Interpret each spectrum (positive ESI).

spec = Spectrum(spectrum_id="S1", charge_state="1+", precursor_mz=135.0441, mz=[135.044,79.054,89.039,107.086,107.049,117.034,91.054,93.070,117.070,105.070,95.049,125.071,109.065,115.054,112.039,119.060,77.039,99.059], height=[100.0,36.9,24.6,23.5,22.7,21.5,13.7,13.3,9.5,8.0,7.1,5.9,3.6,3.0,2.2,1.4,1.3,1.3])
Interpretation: C8H7O2+; most likely C8H6O2 as [M+H]+. No structure assigned. Confidence 0.82. RT = 1.2 min.
Peaks: 79.054: C6H7+ loss of C2O2 | 89.039: C7H5+ loss of CH2O2 | 91.054: C7H7+ loss of CO2 | 107.049: C7H7O+ loss of CO | 117.034: C8H5O+ loss of H2O | 135.044: precursor
Chance of each structure for C8H6O2 [M+H]+: Phthalide, O=C1OCc2ccccc21: 5% | cycloocta-2,5,7-triene-1,4-dione, O=c1ccccc(=O)cc1: 5% | 4H-1-benzofuran-2-one, O=C1C=C2CC=CC=C2O1: 4% | Phthalaldehyde, O=Cc1ccccc1C=O: 3% | something else: 83%

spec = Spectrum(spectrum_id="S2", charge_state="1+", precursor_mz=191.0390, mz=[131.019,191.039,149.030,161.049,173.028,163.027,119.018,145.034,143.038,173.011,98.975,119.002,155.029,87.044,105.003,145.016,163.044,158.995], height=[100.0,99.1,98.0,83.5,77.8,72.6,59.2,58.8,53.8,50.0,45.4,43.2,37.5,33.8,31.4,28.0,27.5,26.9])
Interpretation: Neutral losses: H2O to 173.028, CO to 163.044, CH2O2 to 145.034, C2H4O2 to 131.019. Low-mass fragments fit 87.044 C4H7O2+. RT = 0.4 min

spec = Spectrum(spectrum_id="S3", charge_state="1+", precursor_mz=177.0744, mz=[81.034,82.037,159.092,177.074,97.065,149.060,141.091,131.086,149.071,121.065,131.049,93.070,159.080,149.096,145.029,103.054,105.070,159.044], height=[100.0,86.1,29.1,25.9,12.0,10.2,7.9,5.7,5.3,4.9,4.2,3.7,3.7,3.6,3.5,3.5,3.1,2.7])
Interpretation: Low-mass fragments fit 131.086 C10H11+, 97.065 C6H9O+. RT = 0.6 min

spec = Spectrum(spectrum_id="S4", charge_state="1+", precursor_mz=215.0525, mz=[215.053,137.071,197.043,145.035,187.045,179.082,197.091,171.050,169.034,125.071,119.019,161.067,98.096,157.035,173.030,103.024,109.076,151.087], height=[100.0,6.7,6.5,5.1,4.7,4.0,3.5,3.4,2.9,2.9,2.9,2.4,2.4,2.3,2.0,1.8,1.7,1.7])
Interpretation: Neutral losses: H2O to 197.043. RT = 0.3 min

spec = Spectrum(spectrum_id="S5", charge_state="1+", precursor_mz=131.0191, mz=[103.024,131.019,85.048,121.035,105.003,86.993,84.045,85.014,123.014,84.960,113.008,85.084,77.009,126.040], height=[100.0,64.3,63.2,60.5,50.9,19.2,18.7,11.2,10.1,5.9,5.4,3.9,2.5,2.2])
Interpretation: Probably not a sample metabolite as such: magnesium adduct ion, MgC3H7O4+. Confidence 0.56. RT = 0.4 min

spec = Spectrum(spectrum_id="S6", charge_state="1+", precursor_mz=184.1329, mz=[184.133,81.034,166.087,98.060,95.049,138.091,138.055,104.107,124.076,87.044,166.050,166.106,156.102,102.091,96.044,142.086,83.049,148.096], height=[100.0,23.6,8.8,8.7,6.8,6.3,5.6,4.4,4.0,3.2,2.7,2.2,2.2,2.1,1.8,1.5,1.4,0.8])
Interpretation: C10H18NO2+; most likely C10H17NO2 as [M+H]+. No structure assigned. Confidence 0.83. RT = 0.7 min.
Peaks: 81.034: C5H5O+ | 83.049: C5H7O+ | 87.044: C4H7O2+ loss of C6H11N | 95.049: C6H7O+ loss of C4H11NO | 96.044: C5H6NO+ loss of C5H12O | 98.060: C5H8NO+ loss of C5H10O | 102.091: C5H12NO+ loss of C5H6O | 104.107: C5H14NO+ loss of C5H4O | 124.076: C7H10NO+ loss of C3H8O | 138.091: C8H12NO+ loss of C2H6O | 142.086: C7H12NO2+ loss of C3H6 | 156.102: C8H14NO2+ loss of C2H4 | 184.133: precursor

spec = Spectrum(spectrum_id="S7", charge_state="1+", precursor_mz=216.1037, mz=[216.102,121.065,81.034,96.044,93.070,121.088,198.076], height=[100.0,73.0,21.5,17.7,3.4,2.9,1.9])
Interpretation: C13H14NO2+; most likely C13H13NO2 as [M+H]+. No structure assigned. Confidence 0.85. RT = 0.7 min.
Peaks: 81.034: C5H5O+ | 93.070: C7H9+ | 96.044: C5H6NO+ | 121.065: C8H9O+ loss of C5H5NO | 216.102: precursor

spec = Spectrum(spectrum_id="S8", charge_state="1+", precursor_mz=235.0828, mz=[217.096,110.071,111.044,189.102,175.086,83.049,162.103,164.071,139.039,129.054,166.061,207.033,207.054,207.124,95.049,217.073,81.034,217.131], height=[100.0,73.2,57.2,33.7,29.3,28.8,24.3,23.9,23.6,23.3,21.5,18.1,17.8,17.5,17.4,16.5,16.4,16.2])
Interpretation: Ion formula probably C10H11N4O3+. Confidence 0.57. RT = 0.4 min.
Peaks: 81.034: C5H5O+ | 83.049: C5H7O+ | 95.049: C6H7O+ | 110.071: C5H8N3+ | 111.044: C6H7O2+ | 129.054: C6H9O3+ | 139.039: C7H7O3+ loss of C3H4N4 | 164.071: C9H10NO2+ loss of CHN3O | 166.061: C7H8N3O2+ loss of C3H3NO | 217.073: C10H9N4O2+ loss of H2O

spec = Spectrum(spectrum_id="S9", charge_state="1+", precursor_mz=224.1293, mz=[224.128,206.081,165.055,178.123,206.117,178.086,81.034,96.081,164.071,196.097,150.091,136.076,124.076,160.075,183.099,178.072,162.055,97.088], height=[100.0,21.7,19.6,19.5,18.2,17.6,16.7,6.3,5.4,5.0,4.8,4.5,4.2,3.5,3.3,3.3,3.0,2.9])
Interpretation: Neutral losses: C2H4 to 196.097, C3H9N to 165.055. Low-mass fragments fit 150.091 C9H12NO+, 136.076 C8H10NO+, 124.076 C7H10NO+, 96.081 C6H10N+, 81.034 C5H5O+. Possible markers: 136.076 (tyrosine immonium). RT = 0.9 min

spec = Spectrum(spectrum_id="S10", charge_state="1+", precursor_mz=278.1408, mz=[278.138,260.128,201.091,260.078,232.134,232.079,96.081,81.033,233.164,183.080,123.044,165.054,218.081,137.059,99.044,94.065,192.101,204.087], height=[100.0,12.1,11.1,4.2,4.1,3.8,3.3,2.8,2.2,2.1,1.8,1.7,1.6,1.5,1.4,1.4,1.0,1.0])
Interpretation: Low-mass fragments fit 96.081 C6H10N+, 94.065 C6H8N+. RT = 0.5 min

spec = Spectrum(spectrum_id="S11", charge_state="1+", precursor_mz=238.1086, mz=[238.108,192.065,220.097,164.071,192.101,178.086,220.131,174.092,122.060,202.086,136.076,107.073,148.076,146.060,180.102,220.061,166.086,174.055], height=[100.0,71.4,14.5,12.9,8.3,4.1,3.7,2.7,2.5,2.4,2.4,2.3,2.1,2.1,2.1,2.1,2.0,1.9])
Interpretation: C12H16NO4+; most likely C12H15NO4 as [M+H]+. No structure assigned. Confidence 0.83. RT = 0.4 min.
Peaks: 164.071: C9H10NO2+ loss of C3H6O2 | 178.086: C10H12NO2+ loss of C2H4O2 | 192.065: C10H10NO3+ loss of C2H6O | 192.101: C11H14NO2+ loss of CH2O2 | 220.097: C12H14NO3+ loss of H2O | 238.108: precursor

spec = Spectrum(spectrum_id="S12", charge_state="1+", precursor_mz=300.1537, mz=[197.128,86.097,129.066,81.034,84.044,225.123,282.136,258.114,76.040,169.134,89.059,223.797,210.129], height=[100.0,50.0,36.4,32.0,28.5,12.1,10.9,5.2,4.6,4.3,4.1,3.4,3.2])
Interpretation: Low-mass fragments fit 129.066 C5H9N2O2+, 86.097 C5H12N+, 84.044 C4H6NO+, 81.034 C5H5O+. Possible markers: 86.097 (leucine or isoleucine immonium), 84.044 (glutamate or glutamine fragment). RT = 1.3 min

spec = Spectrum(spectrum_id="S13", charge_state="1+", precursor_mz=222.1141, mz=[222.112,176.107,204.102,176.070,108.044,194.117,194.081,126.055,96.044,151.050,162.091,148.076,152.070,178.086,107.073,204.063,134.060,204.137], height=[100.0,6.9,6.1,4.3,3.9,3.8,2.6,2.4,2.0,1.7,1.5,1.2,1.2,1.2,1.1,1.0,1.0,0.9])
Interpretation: Low-mass fragments fit 152.070 C8H10NO2+, 126.055 C6H8NO2+, 108.044 C6H6NO+, 96.044 C5H6NO+. RT = 0.5 min

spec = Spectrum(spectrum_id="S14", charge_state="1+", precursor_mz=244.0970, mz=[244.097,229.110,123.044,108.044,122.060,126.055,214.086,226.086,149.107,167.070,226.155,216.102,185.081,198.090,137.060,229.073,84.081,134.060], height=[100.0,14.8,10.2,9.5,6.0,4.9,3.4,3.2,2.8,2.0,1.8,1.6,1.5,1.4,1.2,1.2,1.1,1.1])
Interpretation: The ion is C14H14NO3+. Confidence 0.99. RT = 1.0 min.
Peaks: 108.044: C6H6NO+ | 122.060: C7H8NO+ | 123.044: C7H7O2+ | 126.055: C6H8NO2+ | 134.060: C8H8NO+ | 137.060: C8H9O2+ | 167.070: C9H11O3+ loss of C5H3N | 214.086: C13H12NO2+ loss of CH2O | 216.102: C13H14NO2+ loss of CO | 226.086: C14H12NO2+ loss of H2O | 244.097: precursor

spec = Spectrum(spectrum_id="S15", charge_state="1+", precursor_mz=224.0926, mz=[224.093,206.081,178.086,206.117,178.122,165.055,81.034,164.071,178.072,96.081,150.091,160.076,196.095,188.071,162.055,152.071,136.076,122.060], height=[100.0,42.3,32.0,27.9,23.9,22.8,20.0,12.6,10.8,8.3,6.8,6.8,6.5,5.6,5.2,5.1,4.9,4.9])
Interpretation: Ion formula probably C11H14NO4+. Confidence 0.83. RT = 0.7 min.
Peaks: 81.034: C5H5O+ | 96.081: C6H10N+ | 122.060: C7H8NO+ | 136.076: C8H10NO+ loss of C3H4O3 | 150.091: C9H12NO+ loss of C2H2O3 | 152.071: C8H10NO2+ loss of C3H4O2 | 160.076: C10H10NO+ loss of CH2O2 + H2O | 162.055: C9H8NO2+ loss of C2H6O2 | 164.071: C9H10NO2+ loss of C2H4O2 | 165.055: C9H9O3+ loss of C2H5NO | 178.086: C10H12NO2+ loss of CH2O2 | 188.071: C11H10NO2+ loss of 2 H2O | 206.081: C11H12NO3+ loss of H2O | 224.093: precursor

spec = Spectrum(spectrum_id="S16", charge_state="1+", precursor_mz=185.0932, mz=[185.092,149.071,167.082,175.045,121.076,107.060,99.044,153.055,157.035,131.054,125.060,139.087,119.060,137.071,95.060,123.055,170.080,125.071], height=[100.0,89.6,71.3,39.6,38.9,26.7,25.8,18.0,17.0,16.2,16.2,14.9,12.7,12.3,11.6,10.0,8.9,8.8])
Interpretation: Neutral losses: H2O to 167.082, 2 H2O to 149.071, CH2O2 to 139.087, CH2O2 + H2O to 121.076. Low-mass fragments fit 167.082 C8H11N2O2+, 153.055 C8H9O3+, 139.087 C7H11N2O+, 137.071 C7H9N2O+, 125.071 C6H9N2O+, 125.060 C7H9O2+, 123.055 C6H7N2O+, 121.076 C7H9N2+, 119.060 C7H7N2+, 107.060 C6H7N2+, 99.044 C5H7O2+, 95.060 C5H7N2+. RT = 0.4 min

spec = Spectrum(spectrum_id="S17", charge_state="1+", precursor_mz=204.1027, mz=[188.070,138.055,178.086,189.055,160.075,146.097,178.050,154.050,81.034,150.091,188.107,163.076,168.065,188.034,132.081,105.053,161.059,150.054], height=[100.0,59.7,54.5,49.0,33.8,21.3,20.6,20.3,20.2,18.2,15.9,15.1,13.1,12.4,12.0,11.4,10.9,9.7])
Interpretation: Low-mass fragments fit 150.091 C9H12NO+, 146.097 C10H12N+, 138.055 C7H8NO2+, 132.081 C9H10N+, 81.034 C5H5O+. Tentative formulas, best first: C12H14NO2+ (72% of fragment height). RT = 1.5 min

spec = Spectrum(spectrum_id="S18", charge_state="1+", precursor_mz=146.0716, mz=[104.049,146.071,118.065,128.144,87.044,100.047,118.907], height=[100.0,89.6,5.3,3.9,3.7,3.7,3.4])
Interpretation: C8H8N3+; most likely C8H7N3 as [M+H]+. No structure assigned. Confidence 0.82. RT = 1.4 min.
Peaks: 104.049: C7H6N+ loss of CH2N2 | 146.071: precursor

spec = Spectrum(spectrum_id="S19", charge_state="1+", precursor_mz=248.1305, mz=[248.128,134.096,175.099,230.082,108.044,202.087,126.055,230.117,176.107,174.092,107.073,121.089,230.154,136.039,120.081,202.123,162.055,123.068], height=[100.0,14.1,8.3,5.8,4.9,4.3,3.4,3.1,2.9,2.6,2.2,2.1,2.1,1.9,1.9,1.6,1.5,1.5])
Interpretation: Not annotated. RT = 0.6 min

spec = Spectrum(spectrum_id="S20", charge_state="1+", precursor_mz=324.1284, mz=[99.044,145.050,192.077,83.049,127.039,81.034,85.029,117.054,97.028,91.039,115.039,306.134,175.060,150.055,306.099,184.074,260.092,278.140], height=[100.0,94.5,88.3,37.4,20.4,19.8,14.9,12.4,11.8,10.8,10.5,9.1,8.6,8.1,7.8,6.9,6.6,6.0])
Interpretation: Ion formula probably C12H22NO9+. Confidence 0.58. RT = 0.5 min.
Peaks: 81.034: C5H5O+ | 83.049: C5H7O+ | 85.029: C4H5O2+ | 91.039: C3H7O3+ | 97.028: C5H5O2+ | 99.044: C5H7O2+ | 115.039: C5H7O3+ | 117.054: C5H9O3+ | 127.039: C6H7O3+ | 145.050: C6H9O4+ | 150.055: C8H8NO2+ | 175.060: C7H11O5+

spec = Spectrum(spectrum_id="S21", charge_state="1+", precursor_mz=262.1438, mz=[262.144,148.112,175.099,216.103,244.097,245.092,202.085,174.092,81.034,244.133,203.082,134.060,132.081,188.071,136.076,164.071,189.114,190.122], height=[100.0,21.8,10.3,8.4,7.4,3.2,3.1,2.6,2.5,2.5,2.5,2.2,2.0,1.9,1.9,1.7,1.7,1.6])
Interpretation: C15H20NO3+; most likely C15H19NO3 as [M+H]+. No structure assigned. Confidence 0.84. RT = 1.0 min.
Peaks: 81.034: C5H5O+ | 132.081: C9H10N+ | 134.060: C8H8NO+ | 136.076: C8H10NO+ | 148.112: C10H14N+ | 164.071: C9H10NO2+ loss of C6H10O | 174.092: C11H12NO+ loss of C4H8O2 | 175.099: C11H13NO+• | 188.071: C11H10NO2+ loss of C4H10O | 190.122: C12H16NO+ loss of C3H4O2 | 202.085: C12H12NO2+ loss of C3H8O | 244.133: C15H18NO2+ loss of H2O | 262.144: precursor

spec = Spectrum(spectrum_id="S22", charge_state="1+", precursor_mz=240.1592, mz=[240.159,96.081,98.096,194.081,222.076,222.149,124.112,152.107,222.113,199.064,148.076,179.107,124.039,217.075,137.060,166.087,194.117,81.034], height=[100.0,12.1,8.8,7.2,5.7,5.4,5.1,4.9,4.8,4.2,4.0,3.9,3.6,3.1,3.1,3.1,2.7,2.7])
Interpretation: Ion formula probably C13H22NO3+. Confidence 0.83. RT = 0.9 min.
Peaks: 81.034: C5H5O+ | 96.081: C6H10N+ | 98.096: C6H12N+ | 124.039: C6H6NO2+ | 124.112: C8H14N+ | 137.060: C8H9O2+ | 152.107: C9H14NO+ loss of C4H8O2 | 166.087: C9H12NO2+ loss of C4H10O | 179.107: C11H15O2+ loss of C2H7NO | 194.117: C11H16NO2+ loss of C2H6O | 222.149: C13H20NO2+ loss of H2O | 240.159: precursor

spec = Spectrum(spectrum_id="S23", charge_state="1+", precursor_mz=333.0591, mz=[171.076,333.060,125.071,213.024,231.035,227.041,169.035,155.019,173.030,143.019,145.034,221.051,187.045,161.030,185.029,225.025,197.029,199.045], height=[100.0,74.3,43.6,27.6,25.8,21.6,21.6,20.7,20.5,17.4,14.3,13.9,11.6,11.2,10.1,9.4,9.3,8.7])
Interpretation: Low-mass fragments fit 171.076 C7H11N2O3+, 125.071 C6H9N2O+. RT = 0.3 min

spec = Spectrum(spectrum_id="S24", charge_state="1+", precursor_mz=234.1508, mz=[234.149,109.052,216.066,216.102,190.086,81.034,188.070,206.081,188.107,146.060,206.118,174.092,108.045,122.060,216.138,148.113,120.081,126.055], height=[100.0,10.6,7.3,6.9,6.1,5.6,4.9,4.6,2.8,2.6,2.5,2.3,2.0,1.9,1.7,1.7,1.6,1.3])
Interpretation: Low-mass fragments fit 148.113 C10H14N+, 108.045 C6H6NO+, 81.034 C5H5O+. RT = 1.0 min

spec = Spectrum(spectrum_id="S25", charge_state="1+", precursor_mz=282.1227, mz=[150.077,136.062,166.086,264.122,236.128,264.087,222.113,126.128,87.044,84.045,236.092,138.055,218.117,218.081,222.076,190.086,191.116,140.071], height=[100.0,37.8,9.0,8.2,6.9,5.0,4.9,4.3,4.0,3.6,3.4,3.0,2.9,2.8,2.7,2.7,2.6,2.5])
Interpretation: Low-mass fragments fit 150.077 C6H8N5+, 136.062 C5H6N5+. Possible markers: 136.062 (protonated adenine). RT = 0.5 min

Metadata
Study organism: Homo sapiens
Mass spectrometer: Q Exactive
Material: surface swab
Extract: ethanol
Setting: house
Dataset: Homechem LCMS data
Keywords: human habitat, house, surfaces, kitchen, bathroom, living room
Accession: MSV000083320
